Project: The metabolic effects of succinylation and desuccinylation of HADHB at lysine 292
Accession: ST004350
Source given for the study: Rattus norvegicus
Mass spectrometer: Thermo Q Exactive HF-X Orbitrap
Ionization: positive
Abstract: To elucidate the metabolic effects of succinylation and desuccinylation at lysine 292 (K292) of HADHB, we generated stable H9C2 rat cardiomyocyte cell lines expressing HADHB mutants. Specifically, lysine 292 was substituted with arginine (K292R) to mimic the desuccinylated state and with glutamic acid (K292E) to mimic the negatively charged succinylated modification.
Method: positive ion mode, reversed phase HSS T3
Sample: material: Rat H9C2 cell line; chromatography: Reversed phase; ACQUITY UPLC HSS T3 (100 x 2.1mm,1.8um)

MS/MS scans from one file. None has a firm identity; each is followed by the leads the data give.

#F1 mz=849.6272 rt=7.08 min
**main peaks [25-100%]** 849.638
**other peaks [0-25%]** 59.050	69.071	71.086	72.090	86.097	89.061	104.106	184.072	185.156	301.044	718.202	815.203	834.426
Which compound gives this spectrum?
Low-mass fragments fit 104.106 C5H14NO+, 86.097 C5H12N+, 71.086 C5H11+, 59.050 C3H7O+. No formula scored well. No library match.

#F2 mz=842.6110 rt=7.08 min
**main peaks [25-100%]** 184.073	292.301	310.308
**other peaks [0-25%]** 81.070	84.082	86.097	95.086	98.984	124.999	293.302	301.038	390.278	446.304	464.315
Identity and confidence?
Low-mass fragments fit 95.086 C7H11+, 86.097 C5H12N+, 81.070 C6H9+. No formula scored well. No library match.

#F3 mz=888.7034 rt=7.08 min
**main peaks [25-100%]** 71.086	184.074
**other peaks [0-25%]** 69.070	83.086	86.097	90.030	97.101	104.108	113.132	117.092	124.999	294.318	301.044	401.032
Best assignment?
Low-mass fragments fit 117.092 C6H13O2+, 104.108 C5H14NO+, 97.101 C7H13+, 86.097 C5H12N+, 71.086 C5H11+. No formula scored well. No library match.

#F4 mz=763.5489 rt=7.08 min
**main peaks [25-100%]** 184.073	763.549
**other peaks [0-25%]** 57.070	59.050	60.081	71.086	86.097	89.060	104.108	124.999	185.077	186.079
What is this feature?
Low-mass fragments fit 86.097 C5H12N+, 60.081 C3H10N+. No formula scored well. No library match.

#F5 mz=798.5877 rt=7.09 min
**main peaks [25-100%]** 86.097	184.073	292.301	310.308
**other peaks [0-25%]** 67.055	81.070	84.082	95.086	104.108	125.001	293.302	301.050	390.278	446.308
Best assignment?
Low-mass fragments fit 104.108 C5H14NO+, 95.086 C7H11+, 86.097 C5H12N+, 81.070 C6H9+, 67.055 C5H7+. No formula scored well. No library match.

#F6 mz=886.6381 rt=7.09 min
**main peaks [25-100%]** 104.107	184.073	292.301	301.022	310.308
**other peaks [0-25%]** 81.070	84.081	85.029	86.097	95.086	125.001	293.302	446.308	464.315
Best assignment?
Low-mass fragments fit 104.107 C5H14NO+, 95.086 C7H11+, 86.097 C5H12N+, 85.029 C4H5O2+, 84.081 C5H10N+, 81.070 C6H9+. No formula scored well. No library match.

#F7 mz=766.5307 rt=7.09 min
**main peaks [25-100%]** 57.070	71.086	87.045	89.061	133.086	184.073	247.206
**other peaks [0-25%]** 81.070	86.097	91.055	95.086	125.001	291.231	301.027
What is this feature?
Low-mass fragments fit 95.086 C7H11+, 91.055 C7H7+, 89.061 C4H9O2+, 87.045 C4H7O2+, 86.097 C5H12N+, 81.070 C6H9+, 71.086 C5H11+, 57.070 C4H9+. No formula scored well. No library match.

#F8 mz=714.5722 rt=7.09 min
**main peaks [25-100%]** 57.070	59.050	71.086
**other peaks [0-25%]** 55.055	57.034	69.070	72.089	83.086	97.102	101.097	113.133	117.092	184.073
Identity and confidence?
Likely formula C37H76O11 ([M+NH4]+, ion C37H80NO11+). Likely class: Organooxygen compounds.
Peak formulas, by exact mass: 117.092 = C6H13O2+ | 113.133 = C8H17+ | 97.102 = C7H13+ | 71.086 = C5H11+ | 69.070 = C5H9+ | 59.050 = C3H7O+ | 57.070 = C4H9+ | 57.034 = C3H5O+

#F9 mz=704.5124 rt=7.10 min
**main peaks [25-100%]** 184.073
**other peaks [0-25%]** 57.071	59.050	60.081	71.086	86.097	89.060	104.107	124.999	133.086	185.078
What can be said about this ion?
Low-mass fragments fit 89.060 C4H9O2+, 86.097 C5H12N+, 71.086 C5H11+, 57.071 C4H9+. No formula scored well. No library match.

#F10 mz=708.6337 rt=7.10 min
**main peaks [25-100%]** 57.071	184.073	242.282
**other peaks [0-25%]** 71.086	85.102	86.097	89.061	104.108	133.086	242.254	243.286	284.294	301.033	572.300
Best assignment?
Low-mass fragments fit 86.097 C5H12N+, 85.102 C6H13+, 71.086 C5H11+, 57.071 C4H9+. No formula scored well. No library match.

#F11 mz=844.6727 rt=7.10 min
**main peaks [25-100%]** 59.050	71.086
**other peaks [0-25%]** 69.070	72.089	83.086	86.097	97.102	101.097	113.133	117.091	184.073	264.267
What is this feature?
Low-mass fragments fit 117.091 C6H13O2+, 71.086 C5H11+, 59.050 C3H7O+. No formula scored well. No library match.

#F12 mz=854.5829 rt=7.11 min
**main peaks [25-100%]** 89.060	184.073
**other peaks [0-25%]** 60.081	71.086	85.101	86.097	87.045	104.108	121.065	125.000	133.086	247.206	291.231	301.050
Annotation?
Low-mass fragments fit 133.086 C6H13O3+, 121.065 C8H9O+, 104.108 C5H14NO+, 89.060 C4H9O2+, 87.045 C4H7O2+, 86.097 C5H12N+, 85.101 C6H13+, 71.086 C5H11+, 60.081 C3H10N+. No formula scored well. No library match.

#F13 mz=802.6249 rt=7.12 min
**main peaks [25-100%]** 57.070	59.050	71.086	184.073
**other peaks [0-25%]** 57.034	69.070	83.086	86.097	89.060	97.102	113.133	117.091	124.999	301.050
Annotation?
Tentative composition C41H88NO13+.
Peak formulas, by exact mass: 184.073 = C9H12O4+• | 117.091 = C6H13O2+ | 97.102 = C7H13+ | 89.060 = C4H9O2+ | 86.097 = C5H12N+ | 71.086 = C5H11+ | 69.070 = C5H9+ | 59.050 = C3H7O+ | 57.070 = C4H9+ | 57.034 = C3H5O+

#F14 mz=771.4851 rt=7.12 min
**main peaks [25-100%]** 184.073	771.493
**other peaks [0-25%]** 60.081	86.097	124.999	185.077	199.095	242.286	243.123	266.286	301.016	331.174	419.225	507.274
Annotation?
Low-mass fragments fit 86.097 C5H12N+, 60.081 C3H10N+. No formula scored well. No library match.

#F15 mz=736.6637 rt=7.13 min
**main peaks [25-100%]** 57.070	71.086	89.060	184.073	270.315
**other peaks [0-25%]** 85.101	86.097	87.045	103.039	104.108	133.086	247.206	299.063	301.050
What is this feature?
Low-mass fragments fit 133.086 C6H13O3+, 104.108 C5H14NO+, 103.039 C4H7O3+, 89.060 C4H9O2+, 87.045 C4H7O2+, 86.097 C5H12N+, 85.101 C6H13+, 71.086 C5H11+, 57.070 C4H9+. No formula scored well. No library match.

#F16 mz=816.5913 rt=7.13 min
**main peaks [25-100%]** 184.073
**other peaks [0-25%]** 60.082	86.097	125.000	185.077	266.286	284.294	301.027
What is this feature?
Tentative composition C46H84NNaO7P+. Likely class: Glycerophospholipids.
Peak formulas, by exact mass: 266.286 = C18H36N+ | 86.097 = C5H12N+

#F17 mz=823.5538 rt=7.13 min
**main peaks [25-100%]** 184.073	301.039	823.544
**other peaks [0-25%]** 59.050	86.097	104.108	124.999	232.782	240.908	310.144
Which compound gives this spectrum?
Low-mass fragments fit 104.108 C5H14NO+, 86.097 C5H12N+, 59.050 C3H7O+. No formula scored well. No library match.

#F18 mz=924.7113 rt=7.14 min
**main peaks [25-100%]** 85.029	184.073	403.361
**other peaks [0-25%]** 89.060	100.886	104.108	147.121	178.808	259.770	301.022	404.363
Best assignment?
Low-mass fragments fit 104.108 C5H14NO+, 89.060 C4H9O2+, 85.029 C4H5O2+. No formula scored well. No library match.

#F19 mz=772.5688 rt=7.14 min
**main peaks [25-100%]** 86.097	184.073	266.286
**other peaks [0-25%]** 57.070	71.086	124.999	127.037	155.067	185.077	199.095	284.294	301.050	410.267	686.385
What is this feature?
Low-mass fragments fit 86.097 C5H12N+, 71.086 C5H11+, 57.070 C4H9+. No formula scored well. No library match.

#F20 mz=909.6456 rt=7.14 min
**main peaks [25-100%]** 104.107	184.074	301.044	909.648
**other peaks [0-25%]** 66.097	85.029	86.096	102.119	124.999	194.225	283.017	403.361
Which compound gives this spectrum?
Low-mass fragments fit 104.107 C5H14NO+, 86.096 C5H12N+, 85.029 C4H5O2+. No formula scored well. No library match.

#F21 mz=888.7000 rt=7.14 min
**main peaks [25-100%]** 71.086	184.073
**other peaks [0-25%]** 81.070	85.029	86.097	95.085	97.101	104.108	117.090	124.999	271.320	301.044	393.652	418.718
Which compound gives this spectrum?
Low-mass fragments fit 104.108 C5H14NO+, 97.101 C7H13+, 86.097 C5H12N+, 71.086 C5H11+. No formula scored well. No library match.

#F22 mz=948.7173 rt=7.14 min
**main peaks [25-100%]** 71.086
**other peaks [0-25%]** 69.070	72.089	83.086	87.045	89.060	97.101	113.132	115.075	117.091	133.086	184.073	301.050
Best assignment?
Tentative composition C48H102NO16+.
Peak formulas, by exact mass: 133.086 = C6H13O3+ | 117.091 = C6H13O2+ | 97.101 = C7H13+ | 89.060 = C4H9O2+ | 71.086 = C5H11+
Candidates for C48H98O16 [M+NH4]+, with the chance of each: 7% CCCCCCCCCCCCCCCCCCOCCOCCOCCOCCOCCOCCOCCOCCOCCOCCOCCOCCOCCOCCOCCO | 5% CCCCCCCCCCCCCCCCOCCOCCOCCOCCOCCOCCOCCOCCOCCOCCOCCOCCOCCOCCOCCOCC (in silico) | 88% not listed

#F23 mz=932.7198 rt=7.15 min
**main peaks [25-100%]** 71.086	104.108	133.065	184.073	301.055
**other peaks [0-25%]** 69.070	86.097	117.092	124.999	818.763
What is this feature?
Low-mass fragments fit 117.092 C6H13O2+, 104.108 C5H14NO+, 86.097 C5H12N+, 71.086 C5H11+, 69.070 C5H9+. No formula scored well. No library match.

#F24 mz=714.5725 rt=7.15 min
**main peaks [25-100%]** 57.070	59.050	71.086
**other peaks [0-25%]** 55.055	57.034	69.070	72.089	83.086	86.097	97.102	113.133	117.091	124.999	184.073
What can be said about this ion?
Likely formula C37H76O11 ([M+NH4]+, ion C37H80NO11+). Likely class: Organooxygen compounds.
Peak formulas, by exact mass: 184.073 = C9H12O4+• | 117.091 = C6H13O2+ | 113.133 = C8H17+ | 97.102 = C7H13+ | 71.086 = C5H11+ | 69.070 = C5H9+ | 59.050 = C3H7O+ | 57.070 = C4H9+ | 57.034 = C3H5O+

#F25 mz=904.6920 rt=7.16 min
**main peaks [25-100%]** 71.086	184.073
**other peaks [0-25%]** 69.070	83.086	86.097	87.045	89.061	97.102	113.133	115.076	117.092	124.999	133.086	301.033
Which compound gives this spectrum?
Low-mass fragments fit 117.092 C6H13O2+, 71.086 C5H11+, 69.070 C5H9+. No formula scored well. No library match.

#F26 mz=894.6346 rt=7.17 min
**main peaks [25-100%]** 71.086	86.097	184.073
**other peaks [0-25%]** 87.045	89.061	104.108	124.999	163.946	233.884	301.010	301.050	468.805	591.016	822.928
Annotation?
Low-mass fragments fit 104.108 C5H14NO+, 87.045 C4H7O2+, 86.097 C5H12N+, 71.086 C5H11+. No formula scored well. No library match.

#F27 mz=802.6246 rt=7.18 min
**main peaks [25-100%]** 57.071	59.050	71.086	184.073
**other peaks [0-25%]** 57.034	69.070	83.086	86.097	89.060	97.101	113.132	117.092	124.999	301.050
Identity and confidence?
Low-mass fragments fit 117.092 C6H13O2+, 89.060 C4H9O2+, 71.086 C5H11+, 59.050 C3H7O+, 57.071 C4H9+, 57.034 C3H5O+. No formula scored well. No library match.

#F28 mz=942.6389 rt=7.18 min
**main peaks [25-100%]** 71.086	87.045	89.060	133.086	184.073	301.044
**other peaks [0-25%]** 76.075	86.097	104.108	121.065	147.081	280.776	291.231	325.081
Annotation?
Low-mass fragments fit 133.086 C6H13O3+, 121.065 C8H9O+, 104.108 C5H14NO+, 89.060 C4H9O2+, 87.045 C4H7O2+, 86.097 C5H12N+, 71.086 C5H11+. No formula scored well. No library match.

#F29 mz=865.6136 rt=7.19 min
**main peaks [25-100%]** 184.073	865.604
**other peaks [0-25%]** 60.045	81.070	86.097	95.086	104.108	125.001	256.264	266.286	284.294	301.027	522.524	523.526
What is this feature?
Low-mass fragments fit 104.108 C5H14NO+, 95.086 C7H11+, 86.097 C5H12N+, 81.070 C6H9+, 60.045 C2H6NO+. No formula scored well. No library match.
